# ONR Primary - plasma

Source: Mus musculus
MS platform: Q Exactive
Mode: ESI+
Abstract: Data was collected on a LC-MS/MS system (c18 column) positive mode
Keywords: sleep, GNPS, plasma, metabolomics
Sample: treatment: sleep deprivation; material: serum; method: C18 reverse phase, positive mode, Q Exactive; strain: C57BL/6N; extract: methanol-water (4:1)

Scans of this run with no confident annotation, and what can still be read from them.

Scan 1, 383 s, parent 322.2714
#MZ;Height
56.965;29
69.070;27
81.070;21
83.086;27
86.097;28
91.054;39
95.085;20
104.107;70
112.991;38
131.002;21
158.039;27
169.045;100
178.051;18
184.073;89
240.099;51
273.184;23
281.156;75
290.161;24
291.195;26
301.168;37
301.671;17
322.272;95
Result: Small ions: 104.107 C5H14NO+, 95.085 C7H11+, 91.054 C7H7+, 86.097 C5H12N+, 83.086 C6H11+, 81.070 C6H9+, 69.070 C5H9+. Possible markers: 104.107 (choline), 91.054 (benzyl or tropylium). No confident formula. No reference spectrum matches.

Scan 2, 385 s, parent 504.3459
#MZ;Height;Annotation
67.055;2;
69.070;5;C5H9+
71.073;9;
81.070;2;
83.086;2;
86.097;95;C5H12N+
95.085;5;C7H11+
97.101;2;
104.107;19;C5H14NO+
109.101;2;
125.000;25;C2H6O4P+
163.016;32;C5H8O4P+
181.026;6;C5H10O5P+
184.074;7;C5H15NO4P+
445.270;26;
467.297;14;
468.301;12;C26H45O5P+•
504.345;100;precursor
Result: Ion formula probably C26H51NO6P+. Likely class: Glycerophospholipids.

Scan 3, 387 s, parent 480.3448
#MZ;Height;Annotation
55.055;4;
60.081;9;C3H10N+
62.060;14;C2H8NO+
67.054;4;
69.034;9;C4H5O+
69.070;5;C5H9+
81.070;5;C6H9+
83.086;4;
86.097;54;C5H12N+
95.085;9;C7H11+
97.101;5;C7H13+
104.107;100;C5H14NO+
121.101;4;
125.000;30;C2H6O4P+
129.055;11;C6H9O3+
155.010;4;
181.026;22;C5H10O5P+
184.073;31;C5H15NO4P+
240.100;12;C8H19NO5P+
308.293;4;
339.289;53;C21H39O3+
480.347;69;precursor
Result: Likely formula C24H50NO6P ([M+H]+, ion C24H51NO6P+). Likely class: Glycerophospholipids. A better scan would help confirm this.

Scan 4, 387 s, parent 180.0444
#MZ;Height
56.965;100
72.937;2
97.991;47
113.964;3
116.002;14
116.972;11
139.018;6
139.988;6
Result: Probably not a sample metabolite as such: calcium adduct ion, CaC6H10N3O+.

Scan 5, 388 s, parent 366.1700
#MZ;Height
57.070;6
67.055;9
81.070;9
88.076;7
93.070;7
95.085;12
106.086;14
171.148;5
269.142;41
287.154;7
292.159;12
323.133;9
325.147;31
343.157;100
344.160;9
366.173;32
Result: Small ions: 106.086 C4H12NO2+, 95.085 C7H11+, 93.070 C7H9+, 88.076 C4H10NO+, 81.070 C6H9+, 67.055 C5H7+, 57.070 C4H9+. No confident formula. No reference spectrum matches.

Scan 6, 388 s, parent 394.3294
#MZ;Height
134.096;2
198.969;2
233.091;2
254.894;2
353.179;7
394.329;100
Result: Ion formula C22H45NNaO3+; adduct and structure open. This ion alone may not settle the call.

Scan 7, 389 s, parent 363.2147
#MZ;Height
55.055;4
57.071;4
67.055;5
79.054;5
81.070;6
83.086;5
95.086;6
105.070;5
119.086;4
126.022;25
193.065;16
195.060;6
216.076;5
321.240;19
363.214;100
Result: Ion formula probably C19H32NaO5+. This ion alone may not settle the call.

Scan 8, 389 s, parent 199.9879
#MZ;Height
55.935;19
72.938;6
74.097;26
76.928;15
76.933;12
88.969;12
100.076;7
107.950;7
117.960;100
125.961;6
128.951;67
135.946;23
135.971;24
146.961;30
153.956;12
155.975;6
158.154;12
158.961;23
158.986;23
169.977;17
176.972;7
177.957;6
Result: Reads as inorganic or metal-containing ion.
